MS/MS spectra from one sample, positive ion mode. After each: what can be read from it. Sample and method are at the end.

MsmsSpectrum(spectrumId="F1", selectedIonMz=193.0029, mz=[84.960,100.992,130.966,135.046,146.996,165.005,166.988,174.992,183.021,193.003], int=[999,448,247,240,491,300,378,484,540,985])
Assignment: Neutral losses: H2O to 174.992, CH2O2 to 146.996. Elutes at 1.9 min.

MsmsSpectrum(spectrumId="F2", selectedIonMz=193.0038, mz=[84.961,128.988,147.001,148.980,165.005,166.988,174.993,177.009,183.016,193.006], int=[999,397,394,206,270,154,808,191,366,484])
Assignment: Neutral losses: H2O to 174.993, CH2O2 + H2O to 128.988. Elutes at 2.0 min.

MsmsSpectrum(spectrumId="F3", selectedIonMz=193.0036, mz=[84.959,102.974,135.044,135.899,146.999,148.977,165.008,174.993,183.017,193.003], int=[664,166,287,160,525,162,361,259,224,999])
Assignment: Neutral losses: H2O to 174.993, CO to 165.008. Elutes at 1.9 min.

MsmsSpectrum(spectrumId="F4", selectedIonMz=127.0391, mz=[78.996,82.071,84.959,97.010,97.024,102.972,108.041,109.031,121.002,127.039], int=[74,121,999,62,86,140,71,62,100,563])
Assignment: Ion formula probably C6H7O3+. A better scan would help confirm this. Much of the strong signal is not assigned to this ion. Elutes at 1.8 min.

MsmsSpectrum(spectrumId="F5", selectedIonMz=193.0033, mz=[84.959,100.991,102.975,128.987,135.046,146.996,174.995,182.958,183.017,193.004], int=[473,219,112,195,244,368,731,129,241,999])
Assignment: Neutral losses: CH2O2 + H2O to 128.987. Elutes at 2.0 min.

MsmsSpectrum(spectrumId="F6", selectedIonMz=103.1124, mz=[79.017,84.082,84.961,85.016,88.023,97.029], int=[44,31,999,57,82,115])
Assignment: Composition C6H15O+; not identified further. Much of the strong signal is not assigned to this ion. Elutes at 1.8 min.

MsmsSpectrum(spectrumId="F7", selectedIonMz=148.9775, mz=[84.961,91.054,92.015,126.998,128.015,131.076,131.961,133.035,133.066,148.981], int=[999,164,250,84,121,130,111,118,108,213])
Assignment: Likely iron adduct ion: FeC2H7NO3+. A better scan would help confirm this. (p = 0.94). Elutes at 2.1 min.

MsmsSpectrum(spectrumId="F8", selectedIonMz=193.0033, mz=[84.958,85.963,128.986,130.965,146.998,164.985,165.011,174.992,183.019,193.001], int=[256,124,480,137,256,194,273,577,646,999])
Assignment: Neutral losses: H2O to 174.992, CH2O2 to 146.998, CH2O2 + H2O to 128.986. Elutes at 2.1 min.

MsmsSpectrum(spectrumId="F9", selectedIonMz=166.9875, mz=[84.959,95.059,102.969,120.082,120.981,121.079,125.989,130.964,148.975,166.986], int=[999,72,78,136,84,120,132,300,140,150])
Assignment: Likely inorganic or metal-containing ion. (p = 0.80). Elutes at 1.9 min.

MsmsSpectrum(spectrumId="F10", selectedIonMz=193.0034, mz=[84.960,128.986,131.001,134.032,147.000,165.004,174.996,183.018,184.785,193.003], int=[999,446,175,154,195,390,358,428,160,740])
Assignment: Neutral losses: CH2O2 + H2O to 128.986. Elutes at 2.0 min.

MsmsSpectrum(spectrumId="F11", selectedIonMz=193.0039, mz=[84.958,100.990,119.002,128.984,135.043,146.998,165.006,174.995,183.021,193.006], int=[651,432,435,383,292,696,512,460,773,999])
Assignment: Neutral losses: CH2O2 to 146.998. Elutes at 2.0 min.

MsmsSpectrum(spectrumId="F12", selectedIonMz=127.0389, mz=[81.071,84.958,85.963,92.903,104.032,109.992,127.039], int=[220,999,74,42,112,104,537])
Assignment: Ion formula probably C6H7O3+. A better scan would help confirm this. Much of the strong signal is not assigned to this ion. Elutes at 1.8 min.

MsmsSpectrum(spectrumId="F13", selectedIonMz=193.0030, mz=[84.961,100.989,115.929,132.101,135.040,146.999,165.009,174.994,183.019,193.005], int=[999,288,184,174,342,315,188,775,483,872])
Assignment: Neutral losses: CO to 165.009, CH2O2 to 146.999. Elutes at 1.9 min.

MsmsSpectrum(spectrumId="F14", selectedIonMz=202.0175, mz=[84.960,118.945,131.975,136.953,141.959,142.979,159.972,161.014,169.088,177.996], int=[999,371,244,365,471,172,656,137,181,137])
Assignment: Likely inorganic or metal-containing ion. (p = 0.65). Elutes at 2.1 min.

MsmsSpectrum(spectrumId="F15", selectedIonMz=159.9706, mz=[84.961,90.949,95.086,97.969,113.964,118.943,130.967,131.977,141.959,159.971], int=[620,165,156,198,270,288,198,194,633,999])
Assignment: Ion formula probably C4H2NO4S+. Elutes at 1.8 min.

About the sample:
MS platform: maXis
Preparation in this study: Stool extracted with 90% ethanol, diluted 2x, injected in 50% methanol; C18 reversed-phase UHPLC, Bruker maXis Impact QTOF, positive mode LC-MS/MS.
Run details: run type: pooled QC
Study: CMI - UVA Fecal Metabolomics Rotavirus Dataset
